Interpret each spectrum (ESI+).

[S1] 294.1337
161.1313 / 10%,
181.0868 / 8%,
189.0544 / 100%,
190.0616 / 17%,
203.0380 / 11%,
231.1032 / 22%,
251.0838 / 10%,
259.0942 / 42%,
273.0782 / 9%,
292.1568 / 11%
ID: Tentative composition C15H20NO5+. Retention 2.9 min.
Peak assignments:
- 181.0868 C10H13O3+
- 189.0544 C11H9O3+
- 190.0616 C11H10O3+•

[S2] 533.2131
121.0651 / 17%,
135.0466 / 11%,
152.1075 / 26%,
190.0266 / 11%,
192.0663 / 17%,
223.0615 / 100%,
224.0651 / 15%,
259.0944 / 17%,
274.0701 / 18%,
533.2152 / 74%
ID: Fragments with one fitting formula: 152.1075 C9H14NO+, 121.0651 C8H9O+. Formula: undetermined. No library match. Retention 1.7 min.

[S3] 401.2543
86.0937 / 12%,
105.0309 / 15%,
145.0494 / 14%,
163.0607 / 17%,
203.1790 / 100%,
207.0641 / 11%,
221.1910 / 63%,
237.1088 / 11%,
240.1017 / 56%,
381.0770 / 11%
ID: Ion C21H37O7+, likely [M+H]+ of C21H36O7; structure open. Retention 2.4 min.

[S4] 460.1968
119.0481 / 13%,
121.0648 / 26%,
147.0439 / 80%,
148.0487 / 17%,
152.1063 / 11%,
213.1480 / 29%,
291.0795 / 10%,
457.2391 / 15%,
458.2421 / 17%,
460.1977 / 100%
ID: Tentative composition C24H30NO8+. Retention 2.1 min.
Peak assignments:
- 121.0648 C8H9O+
- 147.0439 C9H7O2+
- 152.1063 C9H14NO+
- 213.1480 C12H21O3+
- 460.1977 C24H30NO8+ precursor

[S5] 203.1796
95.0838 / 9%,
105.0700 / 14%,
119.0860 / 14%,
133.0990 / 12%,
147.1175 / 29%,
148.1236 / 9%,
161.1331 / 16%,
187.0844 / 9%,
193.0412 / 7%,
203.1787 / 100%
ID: The ion is C15H23+. Retention 2.0 min.

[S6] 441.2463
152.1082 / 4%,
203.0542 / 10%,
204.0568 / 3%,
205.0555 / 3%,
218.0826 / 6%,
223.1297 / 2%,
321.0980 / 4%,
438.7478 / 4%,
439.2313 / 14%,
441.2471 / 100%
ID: Tentative composition C21H38NaO8+. Retention 2.4 min.

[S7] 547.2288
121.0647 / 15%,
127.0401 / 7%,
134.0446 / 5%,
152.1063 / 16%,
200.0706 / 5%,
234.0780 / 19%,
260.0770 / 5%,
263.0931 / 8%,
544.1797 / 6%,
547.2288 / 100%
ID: Fragments with one fitting formula: 121.0647 C8H9O+. Formula: undetermined. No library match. Retention 1.8 min.

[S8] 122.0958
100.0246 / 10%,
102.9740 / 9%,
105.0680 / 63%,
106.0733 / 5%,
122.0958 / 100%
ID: Tentative composition C8H12N+. Retention 1.1 min.

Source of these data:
Organism: Citrus sinensis
Instrument: maXis 4G
Preparation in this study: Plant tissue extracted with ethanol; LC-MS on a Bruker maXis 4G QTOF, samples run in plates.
Strain: Parson Brown
Material: Roots
Health: Survivor
Genotype: rootstock: Sour Orange
Hlb disease rating: 2
Study: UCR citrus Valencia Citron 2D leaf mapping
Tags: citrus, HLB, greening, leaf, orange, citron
